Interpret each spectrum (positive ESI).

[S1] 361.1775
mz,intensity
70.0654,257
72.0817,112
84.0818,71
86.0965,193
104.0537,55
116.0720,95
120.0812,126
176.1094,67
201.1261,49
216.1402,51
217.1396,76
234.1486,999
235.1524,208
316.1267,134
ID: Small ions: 120.0812 C8H10N+, 86.0965 C5H12N+, 72.0817 C4H10N+, 70.0654 C4H8N+. Commonly read as 86.0965 (leucine or isoleucine immonium), 70.0654 (proline immonium), though other structures fit. No confident formula. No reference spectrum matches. Eluted at 2.2 min.

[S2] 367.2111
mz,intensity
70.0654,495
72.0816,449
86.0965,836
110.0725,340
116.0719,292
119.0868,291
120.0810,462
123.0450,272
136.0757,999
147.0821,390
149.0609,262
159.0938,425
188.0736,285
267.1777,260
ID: Small ions: 123.0450 C7H7O2+, 120.0810 C8H10N+, 86.0965 C5H12N+, 72.0816 C4H10N+, 70.0654 C4H8N+. Commonly read as 120.0810 (phenylalanine immonium), 86.0965 (leucine or isoleucine immonium), 70.0654 (proline immonium), though other structures fit. No confident formula. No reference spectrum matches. Eluted at 2.2 min.

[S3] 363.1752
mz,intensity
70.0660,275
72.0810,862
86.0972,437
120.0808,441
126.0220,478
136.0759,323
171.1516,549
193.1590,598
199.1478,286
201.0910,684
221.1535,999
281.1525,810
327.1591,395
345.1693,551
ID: Small ions: 136.0759 C8H10NO+, 120.0808 C8H10N+, 86.0972 C5H12N+, 72.0810 C4H10N+, 70.0660 C4H8N+. Commonly read as 136.0759 (tyrosine immonium), 120.0808 (phenylalanine immonium), 86.0972 (leucine or isoleucine immonium), though other structures fit. No confident formula. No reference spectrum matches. Eluted at 2.4 min.

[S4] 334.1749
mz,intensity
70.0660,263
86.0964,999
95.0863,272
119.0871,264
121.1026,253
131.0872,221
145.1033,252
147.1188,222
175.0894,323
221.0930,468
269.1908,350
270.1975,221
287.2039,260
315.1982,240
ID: The ion is C17H24N3O4+. This scan alone may not settle the call. Eluted at 2.5 min.

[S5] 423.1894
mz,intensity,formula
70.0655,99,C4H8N+
72.0810,191,C4H10N+
84.0453,13,C4H6NO+
84.0814,30,C5H10N+
86.0965,181,C5H12N+
93.0710,11,
110.0724,18,
116.0717,14,
120.0809,121,C8H10N+
136.0774,17,
147.1172,14,C11H15+
159.0930,13,
311.1284,12,C19H19O4+
423.1890,999,C22H28N2NaO5+ precursor
ID: Ion C22H28N2NaO5+, likely [M+Na]+ of C22H28N2O5; structure open. This ion alone may not settle the call. Confidence 0.84. Eluted at 2.6 min.

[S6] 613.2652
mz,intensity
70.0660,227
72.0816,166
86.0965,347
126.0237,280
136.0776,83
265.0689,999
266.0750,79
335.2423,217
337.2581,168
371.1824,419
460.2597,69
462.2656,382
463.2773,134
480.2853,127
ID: Small ions: 86.0965 C5H12N+, 72.0816 C4H10N+, 70.0660 C4H8N+. Commonly read as 86.0965 (leucine or isoleucine immonium), 70.0660 (proline immonium), though other structures fit. No confident formula. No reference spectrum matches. Eluted at 2.8 min.

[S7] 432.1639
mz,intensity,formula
81.0701,307,C6H9+
95.0855,308,C7H11+
99.0803,337,C6H11O+
107.0866,223,C8H11+
109.1014,457,C8H13+
131.0507,260,
162.0672,719,C10H10O2+•
253.1990,274,
271.2086,254,
337.0698,682,C19H13O6+ (C3H13NO2 lost)
387.1070,999,C20H19O8+ (C2H7N lost)
388.1116,309,
397.3167,240,
415.3279,234,
ID: The ion is C22H26NO8+. This scan alone may not settle the call. Confidence 0.97. Eluted at 3.4 min.

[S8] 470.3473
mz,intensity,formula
81.0708,263,C6H9+
95.0865,244,C7H11+
102.0913,260,
107.0868,214,
109.1012,176,C8H13+
121.1027,186,
145.1029,183,
147.1172,204,C11H15+
159.1170,204,C12H15+
173.1349,158,
353.2471,999,C24H33O2+
354.2503,369,
371.2579,753,C24H35O3+ (C2H13NO3 lost)
372.2604,242,
ID: Best ion formula, uncertain: C26H48NO6+. Confidence 0.59. Eluted at 3.9 min.

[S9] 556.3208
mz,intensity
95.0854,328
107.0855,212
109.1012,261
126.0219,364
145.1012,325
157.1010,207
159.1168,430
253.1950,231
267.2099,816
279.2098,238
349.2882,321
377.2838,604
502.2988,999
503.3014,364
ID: Small ions: 159.1168 C12H15+, 157.1010 C12H13+, 145.1012 C11H13+, 109.1012 C8H13+, 107.0855 C8H11+, 95.0854 C7H11+. No confident formula. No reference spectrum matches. Eluted at 4.1 min.

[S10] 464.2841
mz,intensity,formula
81.0700,329,C6H9+
95.0865,272,C7H11+
126.0220,612,C2H8NO3S+
136.0758,269,C8H10NO+
149.0960,304,C10H13O+
165.0546,184,C9H9O3+
182.0814,320,C9H12NO3+
201.1638,327,C15H21+
208.0674,186,
292.2990,999,C20H38N+
293.3026,231,
310.3093,652,
339.2681,186,C24H35O+
446.3027,280,
ID: Best ion formula, uncertain: C26H42NO4S+. Likely class: Steroids and steroid derivatives. Confidence 0.86. Eluted at 5.3 min.

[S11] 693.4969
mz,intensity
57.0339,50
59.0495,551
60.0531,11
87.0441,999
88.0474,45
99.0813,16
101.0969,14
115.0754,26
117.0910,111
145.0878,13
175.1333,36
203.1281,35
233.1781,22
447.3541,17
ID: Small ions: 87.0441 C4H7O2+, 59.0495 C3H7O+. No confident formula. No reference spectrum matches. Eluted at 6.1 min.

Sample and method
Source: Mus musculus
Instrument: Q-Exactive
Preparation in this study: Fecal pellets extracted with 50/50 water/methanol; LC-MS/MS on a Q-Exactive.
Material: feces
Dose: 8 weeks
Extract: 50/50 water/methanol
Setting: In chamber
Medium: high-fat diet
Time: collection 7
Treatment: intermittent hypoxia (IHH)
Cage: 2
Latitude and longitude as deposited: 32.84 N, 117.26 W
Genotype: LDLR knockout
Title: Mouse Fecal Metabolites
Repository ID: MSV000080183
